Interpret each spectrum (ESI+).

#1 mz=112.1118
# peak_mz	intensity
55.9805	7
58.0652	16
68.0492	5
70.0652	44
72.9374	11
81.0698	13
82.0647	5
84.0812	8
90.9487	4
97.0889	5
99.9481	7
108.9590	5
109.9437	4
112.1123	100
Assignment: Ion C7H14N+, likely [M+H]+ of C7H13N; structure open. It comes off at 19.2 min.
Annotated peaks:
112.1123 = C7H14N+ precursor
84.0812 = C5H10N+
82.0647 = C5H8N+
81.0698 = C6H9+
70.0652 = C4H8N+
68.0492 = C4H6N+
58.0652 = C3H8N+

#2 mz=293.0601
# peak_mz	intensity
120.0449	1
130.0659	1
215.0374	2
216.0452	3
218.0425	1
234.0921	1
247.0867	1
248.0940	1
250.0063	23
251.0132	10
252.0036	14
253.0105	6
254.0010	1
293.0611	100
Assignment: Ion C15H15Cl2N2+, likely [M+H]+ of C15H14Cl2N2; structure open. It comes off at 18.7 min.
Annotated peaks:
293.0611 = C15H15Cl2N2+ precursor
251.0132 = C12H9Cl2N2+
250.0063 = C12H8Cl2N2+•
216.0452 = C12H9ClN2+•
215.0374 = C12H8ClN2+

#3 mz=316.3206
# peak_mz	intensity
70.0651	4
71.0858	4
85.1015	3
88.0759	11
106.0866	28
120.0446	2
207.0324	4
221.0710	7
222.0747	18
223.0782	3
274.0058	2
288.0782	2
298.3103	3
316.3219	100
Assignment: Ion C19H42NO2+, likely [M+H]+ of C19H41NO2; structure open. It comes off at 18.9 min.
Possible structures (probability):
2-[2-hydroxyethyl(pentadecyl)amino]ethanol, CCCCCCCCCCCCCCCN(CCO)CCO as [M+H]+ (14%)
FA 19:0, CCCCCCCCCCCCCCCCCCC(=O)O as [M+NH4]+ (12%)
Methyl stearate, CCCCCCCCCCCCCCCCCC(=O)OC as [M+NH4]+ (10%)
other (64%)
Annotated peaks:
316.3219 = C19H42NO2+ precursor
298.3103 = C19H40NO+
106.0866 = C4H12NO2+
88.0759 = C4H10NO+
85.1015 = C6H13+
71.0858 = C5H11+
70.0651 = C4H8N+

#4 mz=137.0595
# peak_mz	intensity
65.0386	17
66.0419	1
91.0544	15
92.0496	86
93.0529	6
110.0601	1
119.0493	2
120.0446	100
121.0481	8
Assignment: Best ion formula, uncertain: C8H9O2+. Some main peaks are unassigned, so the spectrum may be mixed. It comes off at 19.2 min.

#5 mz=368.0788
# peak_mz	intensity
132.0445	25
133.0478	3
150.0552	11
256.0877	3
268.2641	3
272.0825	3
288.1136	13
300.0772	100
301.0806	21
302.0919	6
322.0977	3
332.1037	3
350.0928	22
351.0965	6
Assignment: Ion C19H15ClN3O3+, likely [M+H]+ of C19H14ClN3O3; structure open. It comes off at 19.1 min.
Possible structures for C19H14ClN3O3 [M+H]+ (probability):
COC(=O)c1c(N)c(C#N)cn1-c1ccccc1Oc1cccc(Cl)c1 (14%)
COC(=O)c1c(N)c(C#N)cn1-c1ccccc1Oc1ccc(Cl)cc1 (7%)
COC(=O)c1c(N)c(C#N)cn1-c1cc(Cl)ccc1Oc1ccccc1 (6%)
COC(=O)Nc1nc2cc(Oc3cccc4ccccc34)c(Cl)cc2[nH]1 (5%)
other (68%)
Annotated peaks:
302.0919 = C18H12N3O2+
288.1136 = C18H14N3O+
150.0552 = C8H8NO2+
132.0445 = C8H6NO+

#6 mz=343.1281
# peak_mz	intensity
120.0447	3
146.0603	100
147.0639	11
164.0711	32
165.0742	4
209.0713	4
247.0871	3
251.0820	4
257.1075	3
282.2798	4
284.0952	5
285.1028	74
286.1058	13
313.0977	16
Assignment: Best ion formula, uncertain: C18H19N2O5+. It comes off at 19.3 min.
Annotated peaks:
164.0711 = C9H10NO2+
146.0603 = C9H8NO+

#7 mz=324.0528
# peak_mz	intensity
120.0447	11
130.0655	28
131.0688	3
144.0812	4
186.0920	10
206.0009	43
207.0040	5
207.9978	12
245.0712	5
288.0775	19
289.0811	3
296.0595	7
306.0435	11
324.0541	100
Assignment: Ion C17H11ClN3O2+, likely [M+H]+ of C17H10ClN3O2; structure open. It comes off at 18.8 min.
Annotated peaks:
324.0541 = C17H11ClN3O2+ precursor
306.0435 = C17H9ClN3O+
296.0595 = C16H11ClN3O+
288.0775 = C17H10N3O2+
245.0712 = C16H9N2O+
206.0009 = C10H5ClNO2+
130.0655 = C9H8N+
120.0447 = C7H6NO+

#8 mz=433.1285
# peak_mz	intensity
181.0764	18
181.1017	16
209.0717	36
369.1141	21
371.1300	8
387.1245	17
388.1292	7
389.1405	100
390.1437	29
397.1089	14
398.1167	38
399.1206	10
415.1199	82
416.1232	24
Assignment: Ion C26H17N4O3+, likely [M+H]+ of C26H16N4O3; structure open. It comes off at 18.8 min.
Annotated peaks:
415.1199 = C26H15N4O2+
398.1167 = C26H14N4O+•
389.1405 = C25H17N4O+
387.1245 = C25H15N4O+
371.1300 = C25H15N4+
369.1141 = C25H13N4+
209.0717 = C13H9N2O+
181.0764 = C12H9N2+

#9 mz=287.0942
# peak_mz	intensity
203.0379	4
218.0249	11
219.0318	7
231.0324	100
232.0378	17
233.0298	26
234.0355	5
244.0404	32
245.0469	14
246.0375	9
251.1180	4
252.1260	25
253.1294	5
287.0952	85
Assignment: Best ion formula, uncertain: C16H16ClN2O+. It comes off at 19.2 min.
Annotated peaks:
287.0952 = C16H16ClN2O+ precursor
252.1260 = C16H16N2O+•
251.1180 = C16H15N2O+
245.0469 = C13H10ClN2O+
244.0404 = C13H9ClN2O+•
231.0324 = C12H8ClN2O+
219.0318 = C11H8ClN2O+
218.0249 = C11H7ClN2O+•

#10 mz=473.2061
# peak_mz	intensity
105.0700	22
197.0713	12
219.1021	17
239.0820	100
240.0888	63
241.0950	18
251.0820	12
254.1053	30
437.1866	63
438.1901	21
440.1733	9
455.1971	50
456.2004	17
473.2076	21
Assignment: Ion C28H29N2O5+, likely [M+H]+ of C28H28N2O5; structure open. It comes off at 19.1 min.
Annotated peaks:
473.2076 = C28H29N2O5+ precursor
455.1971 = C28H27N2O4+
437.1866 = C28H25N2O3+
254.1053 = C15H14N2O2+•
251.0820 = C15H11N2O2+
240.0888 = C14H12N2O2+•
239.0820 = C14H11N2O2+
219.1021 = C13H15O3+
197.0713 = C12H9N2O+
105.0700 = C8H9+

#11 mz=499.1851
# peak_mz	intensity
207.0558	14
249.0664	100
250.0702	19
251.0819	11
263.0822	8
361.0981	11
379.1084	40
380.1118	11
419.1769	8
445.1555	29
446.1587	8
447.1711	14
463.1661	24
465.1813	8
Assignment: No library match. No confident formula. Mass differences fit 2 H2O to 463.1661, 3 H2O to 445.1555. It comes off at 19.3 min.

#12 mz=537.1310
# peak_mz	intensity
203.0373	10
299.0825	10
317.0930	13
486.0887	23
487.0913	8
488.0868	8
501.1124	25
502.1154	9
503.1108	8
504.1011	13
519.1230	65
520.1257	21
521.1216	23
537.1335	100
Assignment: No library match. No confident formula. Mass differences fit H2O to 519.1230, 2 H2O to 501.1124. It comes off at 18.9 min.

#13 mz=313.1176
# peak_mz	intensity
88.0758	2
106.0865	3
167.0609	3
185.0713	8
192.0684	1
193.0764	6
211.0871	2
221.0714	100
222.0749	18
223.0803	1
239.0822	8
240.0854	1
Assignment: Best ion formula, uncertain: C17H17N2O4+. It comes off at 18.9 min.
Possible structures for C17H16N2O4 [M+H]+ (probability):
methyl 1-(methyl propionate)-beta-carboline-3-carboxylate, COC(=O)CCc1nc(C(=O)OC)cc2c1[nH]c1ccccc12 (17%)
other (83%)
Annotated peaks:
239.0822 = C14H11N2O2+
221.0714 = C14H9N2O+
193.0764 = C13H9N2+
185.0713 = C11H9N2O+

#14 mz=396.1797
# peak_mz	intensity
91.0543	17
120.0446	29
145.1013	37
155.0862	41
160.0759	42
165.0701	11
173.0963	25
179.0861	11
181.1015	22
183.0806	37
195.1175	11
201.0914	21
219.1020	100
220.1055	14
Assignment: Reads as calcium adduct ion (CaC17H30N3O5+). It comes off at 18.8 min.

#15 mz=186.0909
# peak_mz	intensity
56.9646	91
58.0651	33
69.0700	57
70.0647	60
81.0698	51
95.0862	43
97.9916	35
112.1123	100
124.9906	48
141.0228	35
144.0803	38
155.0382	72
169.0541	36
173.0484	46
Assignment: Reads as calcium adduct ion (CaC6H16N3O+). It comes off at 18.7 min.

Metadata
Organism or sample type: Pseudomonas aurantiaca
Instrument: maXis
Preparation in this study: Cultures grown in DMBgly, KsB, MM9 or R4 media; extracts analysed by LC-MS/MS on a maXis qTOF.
Strain: PB-St2
Data set: Dataset Creation from GNPS Molcular Networking - Pseudomonas, streptomycetes, and Nocardia spp.
Repository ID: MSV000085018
